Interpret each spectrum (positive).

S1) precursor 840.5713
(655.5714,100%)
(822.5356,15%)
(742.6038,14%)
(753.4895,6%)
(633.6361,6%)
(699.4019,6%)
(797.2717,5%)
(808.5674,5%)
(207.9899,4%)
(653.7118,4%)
Likely the lipid PS 40:4 (C46H82NO10P, [M+H]+). Estimated probability 0.74. Retention 1044 s.
Peaks: 822.5356: C46H79O10P+•

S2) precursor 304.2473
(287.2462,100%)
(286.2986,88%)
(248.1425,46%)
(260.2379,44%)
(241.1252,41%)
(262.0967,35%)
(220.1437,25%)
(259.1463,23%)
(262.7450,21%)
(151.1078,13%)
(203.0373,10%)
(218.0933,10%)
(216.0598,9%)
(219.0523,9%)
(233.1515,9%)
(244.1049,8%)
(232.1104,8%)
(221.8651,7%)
Tentative composition C16H34NO4+. Much of the strong signal is not assigned to this ion. Retention 1046 s.

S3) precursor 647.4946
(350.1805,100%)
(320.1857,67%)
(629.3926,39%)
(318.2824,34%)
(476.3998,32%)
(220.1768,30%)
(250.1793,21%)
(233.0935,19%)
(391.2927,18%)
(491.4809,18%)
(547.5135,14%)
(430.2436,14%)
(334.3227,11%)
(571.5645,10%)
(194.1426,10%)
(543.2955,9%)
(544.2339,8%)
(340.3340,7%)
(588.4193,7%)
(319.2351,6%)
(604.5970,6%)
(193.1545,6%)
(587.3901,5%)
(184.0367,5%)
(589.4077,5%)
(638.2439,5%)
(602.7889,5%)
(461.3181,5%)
Likely formula C36H68N2O6 ([M+Na]+, ion C36H68N2NaO6+). This scan alone may not settle the call. Estimated probability 0.72. Retention 1079 s.
Peaks: 476.3998: C34H52O+•; 391.2927: C21H40N2NaO3+; 350.1805: C16H27N2NaO5+•; 320.1857: C18H26NO4+; 319.2351: C17H32N2NaO2+; 250.1793: C15H24NO2+; 193.1545: C8H21N2O3+

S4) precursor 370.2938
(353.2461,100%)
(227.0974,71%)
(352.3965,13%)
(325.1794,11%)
Composition C21H40NO4+; not identified further. This scan alone may not settle the call. Much of the strong signal is not assigned to this ion. Retention 1050 s.

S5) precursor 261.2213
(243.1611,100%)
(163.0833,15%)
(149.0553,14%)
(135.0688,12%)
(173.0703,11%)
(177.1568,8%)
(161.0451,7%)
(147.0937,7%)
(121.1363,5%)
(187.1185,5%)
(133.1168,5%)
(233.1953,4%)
Tentative composition C18H29O+. This scan alone may not settle the call. Much of the strong signal is not assigned to this ion. Retention 1066 s.

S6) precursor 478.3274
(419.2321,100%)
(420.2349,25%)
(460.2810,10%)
Composition C24H49NO6P+; not identified further. This scan alone may not settle the call. Retention 1082 s.

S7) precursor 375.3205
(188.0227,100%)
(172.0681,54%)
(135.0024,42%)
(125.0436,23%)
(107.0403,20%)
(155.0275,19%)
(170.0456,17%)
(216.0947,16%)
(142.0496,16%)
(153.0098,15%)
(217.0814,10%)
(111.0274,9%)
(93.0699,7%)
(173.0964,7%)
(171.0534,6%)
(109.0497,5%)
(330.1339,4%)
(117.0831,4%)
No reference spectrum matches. No formula scored well. Low-mass fragments fit 142.0496 C6H8NO3+, 93.0699 C7H9+. Retention 1052 s.

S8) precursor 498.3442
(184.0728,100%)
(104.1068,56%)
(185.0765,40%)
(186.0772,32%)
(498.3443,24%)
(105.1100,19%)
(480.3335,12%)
Tentative composition C24H51NO7P+. The selected precursor is its M+2 isotope peak. Estimated probability 0.68. Retention 1081 s.

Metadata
Organism: Mus musculus
Mass spectrometer: LTQ Orbitrap Velos
Run details: extract: MPLEx chloroform/methanol, lipid phase; time: 4 days; treatment: West Nile virus E218A mutant; material: brain cortex; strain: C57BL/6J; method: LC-MS/MS lipidomics, positive mode, C18 150 mm
Data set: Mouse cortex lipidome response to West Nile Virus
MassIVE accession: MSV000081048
